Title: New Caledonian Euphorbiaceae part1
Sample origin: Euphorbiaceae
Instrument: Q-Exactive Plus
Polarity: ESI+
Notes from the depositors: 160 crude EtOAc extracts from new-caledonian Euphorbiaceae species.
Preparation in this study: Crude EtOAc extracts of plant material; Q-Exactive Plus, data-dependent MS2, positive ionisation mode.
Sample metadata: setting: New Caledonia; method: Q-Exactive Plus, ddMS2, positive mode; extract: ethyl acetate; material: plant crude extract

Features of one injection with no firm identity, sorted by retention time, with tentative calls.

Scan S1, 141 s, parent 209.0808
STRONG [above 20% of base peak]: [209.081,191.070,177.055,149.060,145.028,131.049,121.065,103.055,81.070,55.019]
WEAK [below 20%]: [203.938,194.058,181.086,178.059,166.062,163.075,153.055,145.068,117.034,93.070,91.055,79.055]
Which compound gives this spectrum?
Small ions: 153.055 C8H9O3+, 121.065 C8H9O+, 103.055 C8H7+, 93.070 C7H9+, 91.055 C7H7+, 81.070 C6H9+, 79.055 C6H7+.

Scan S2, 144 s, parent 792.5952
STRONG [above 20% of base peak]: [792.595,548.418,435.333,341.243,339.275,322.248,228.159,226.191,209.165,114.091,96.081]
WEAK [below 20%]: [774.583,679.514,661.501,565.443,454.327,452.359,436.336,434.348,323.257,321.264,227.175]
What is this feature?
Small ions: 114.091 C6H12NO+, 96.081 C6H10N+.

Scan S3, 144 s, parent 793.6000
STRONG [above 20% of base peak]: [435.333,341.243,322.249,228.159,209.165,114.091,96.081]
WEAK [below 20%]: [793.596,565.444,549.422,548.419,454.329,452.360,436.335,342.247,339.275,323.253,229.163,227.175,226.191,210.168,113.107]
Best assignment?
Small ions: 114.091 C6H12NO+, 113.107 C6H13N2+, 96.081 C6H10N+.

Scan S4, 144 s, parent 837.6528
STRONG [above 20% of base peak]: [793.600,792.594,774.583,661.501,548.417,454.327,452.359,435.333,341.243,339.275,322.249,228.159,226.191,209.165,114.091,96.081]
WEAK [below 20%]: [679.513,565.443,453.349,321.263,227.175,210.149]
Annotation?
Small ions: 114.091 C6H12NO+, 96.081 C6H10N+.

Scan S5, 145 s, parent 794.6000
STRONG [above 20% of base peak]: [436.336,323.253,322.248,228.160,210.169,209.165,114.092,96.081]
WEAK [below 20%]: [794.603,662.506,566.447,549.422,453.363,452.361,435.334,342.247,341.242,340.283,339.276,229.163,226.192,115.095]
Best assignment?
Small ions: 114.092 C6H12NO+, 96.081 C6H10N+.

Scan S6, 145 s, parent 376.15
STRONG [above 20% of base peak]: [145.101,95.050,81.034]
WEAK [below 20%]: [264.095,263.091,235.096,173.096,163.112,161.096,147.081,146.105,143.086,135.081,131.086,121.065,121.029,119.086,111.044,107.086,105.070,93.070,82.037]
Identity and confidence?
Small ions: 163.112 C11H15O+, 145.101 C11H13+, 143.086 C11H11+, 135.081 C9H11O+, 131.086 C10H11+, 121.065 C8H9O+, 119.086 C9H11+, 107.086 C8H11+, 105.070 C8H9+, 95.050 C6H7O+, 93.070 C7H9+, 81.034 C5H5O+.

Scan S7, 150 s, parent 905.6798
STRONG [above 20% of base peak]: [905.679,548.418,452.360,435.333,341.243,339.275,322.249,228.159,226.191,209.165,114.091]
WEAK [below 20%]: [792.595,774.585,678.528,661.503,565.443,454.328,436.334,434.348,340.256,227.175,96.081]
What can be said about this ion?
Small ions: 114.091 C6H12NO+, 96.081 C6H10N+.

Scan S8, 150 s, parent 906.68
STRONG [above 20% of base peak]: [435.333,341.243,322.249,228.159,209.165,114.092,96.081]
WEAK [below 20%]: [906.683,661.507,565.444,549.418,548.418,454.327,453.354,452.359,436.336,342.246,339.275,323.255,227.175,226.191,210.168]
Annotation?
Small ions: 114.092 C6H12NO+, 96.081 C6H10N+.

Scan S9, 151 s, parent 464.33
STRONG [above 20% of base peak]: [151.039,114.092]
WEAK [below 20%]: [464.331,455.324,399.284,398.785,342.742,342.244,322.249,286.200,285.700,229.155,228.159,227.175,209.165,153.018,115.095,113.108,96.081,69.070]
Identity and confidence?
Small ions: 114.092 C6H12NO+, 113.108 C6H13N2+, 96.081 C6H10N+, 69.070 C5H9+.

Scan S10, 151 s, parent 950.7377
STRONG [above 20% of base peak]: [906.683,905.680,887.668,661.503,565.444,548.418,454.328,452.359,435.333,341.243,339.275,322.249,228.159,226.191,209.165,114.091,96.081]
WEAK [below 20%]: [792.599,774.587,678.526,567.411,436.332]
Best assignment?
Small ions: 114.091 C6H12NO+, 96.081 C6H10N+.

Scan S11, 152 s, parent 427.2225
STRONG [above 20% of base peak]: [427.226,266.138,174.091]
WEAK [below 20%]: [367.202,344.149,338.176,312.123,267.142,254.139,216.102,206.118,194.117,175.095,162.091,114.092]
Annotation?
Small ions: 114.092 C6H12NO+.

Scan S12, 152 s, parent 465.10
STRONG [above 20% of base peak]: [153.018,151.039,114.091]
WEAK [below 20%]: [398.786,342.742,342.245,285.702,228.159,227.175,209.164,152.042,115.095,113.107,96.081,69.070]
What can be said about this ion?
Small ions: 114.091 C6H12NO+, 96.081 C6H10N+, 69.070 C5H9+.

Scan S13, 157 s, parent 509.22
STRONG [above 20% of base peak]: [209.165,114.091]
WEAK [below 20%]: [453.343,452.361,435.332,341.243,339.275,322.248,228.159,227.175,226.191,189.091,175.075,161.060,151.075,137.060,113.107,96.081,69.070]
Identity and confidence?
Small ions: 114.091 C6H12NO+, 113.107 C6H13N2+, 96.081 C6H10N+, 69.070 C5H9+.

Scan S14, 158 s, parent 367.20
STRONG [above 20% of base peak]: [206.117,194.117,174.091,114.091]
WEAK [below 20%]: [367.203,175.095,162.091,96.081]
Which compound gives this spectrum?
Small ions: 114.091 C6H12NO+.

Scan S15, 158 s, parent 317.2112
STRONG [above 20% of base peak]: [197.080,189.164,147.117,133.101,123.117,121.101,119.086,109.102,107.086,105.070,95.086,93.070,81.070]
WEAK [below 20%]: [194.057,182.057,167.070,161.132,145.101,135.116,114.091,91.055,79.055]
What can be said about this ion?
Small ions: 147.117 C11H15+, 145.101 C11H13+, 135.116 C10H15+, 133.101 C10H13+, 123.117 C9H15+, 119.086 C9H11+, 114.091 C6H12NO+, 109.102 C8H13+, 107.086 C8H11+, 105.070 C8H9+, 95.086 C7H11+, 93.070 C7H9+, 91.055 C7H7+, 81.070 C6H9+, 79.055 C6H7+.

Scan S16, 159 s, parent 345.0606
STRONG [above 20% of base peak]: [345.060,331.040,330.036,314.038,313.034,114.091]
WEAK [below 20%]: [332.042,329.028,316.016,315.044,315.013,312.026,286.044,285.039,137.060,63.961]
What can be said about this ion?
Small ions: 114.091 C6H12NO+.

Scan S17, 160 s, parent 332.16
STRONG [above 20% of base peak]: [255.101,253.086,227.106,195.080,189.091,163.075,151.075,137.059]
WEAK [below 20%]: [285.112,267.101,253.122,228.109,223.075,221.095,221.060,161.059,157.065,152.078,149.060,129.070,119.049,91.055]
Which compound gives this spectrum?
Probably not a sample metabolite as such: calcium adduct ion, CaC11H29N2O5Na+. Estimated probability 0.57.

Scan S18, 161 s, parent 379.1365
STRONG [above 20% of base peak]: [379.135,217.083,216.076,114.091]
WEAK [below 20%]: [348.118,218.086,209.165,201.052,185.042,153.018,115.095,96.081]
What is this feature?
Small ions: 114.091 C6H12NO+, 96.081 C6H10N+.

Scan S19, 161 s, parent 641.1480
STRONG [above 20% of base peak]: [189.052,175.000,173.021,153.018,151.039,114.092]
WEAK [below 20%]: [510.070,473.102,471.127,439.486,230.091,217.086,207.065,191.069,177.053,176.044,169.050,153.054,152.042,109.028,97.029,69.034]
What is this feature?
Small ions: 153.054 C8H9O3+, 114.092 C6H12NO+, 97.029 C5H5O2+.

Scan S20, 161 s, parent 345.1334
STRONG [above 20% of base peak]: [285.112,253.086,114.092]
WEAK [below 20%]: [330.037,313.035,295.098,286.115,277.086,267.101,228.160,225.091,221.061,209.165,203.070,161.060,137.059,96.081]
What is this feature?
Small ions: 114.092 C6H12NO+, 96.081 C6H10N+.

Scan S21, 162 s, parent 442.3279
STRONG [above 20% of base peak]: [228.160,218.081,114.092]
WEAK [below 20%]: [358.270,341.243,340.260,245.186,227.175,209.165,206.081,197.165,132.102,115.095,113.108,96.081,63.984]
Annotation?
Small ions: 114.092 C6H12NO+.

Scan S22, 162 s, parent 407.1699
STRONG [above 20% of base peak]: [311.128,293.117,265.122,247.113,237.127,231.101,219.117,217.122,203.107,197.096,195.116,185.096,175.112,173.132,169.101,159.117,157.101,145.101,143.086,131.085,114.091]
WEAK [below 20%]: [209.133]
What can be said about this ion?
Small ions: 173.132 C13H17+, 169.101 C13H13+, 159.117 C12H15+, 157.101 C12H13+, 145.101 C11H13+, 143.086 C11H11+, 131.085 C10H11+, 114.091 C6H12NO+.
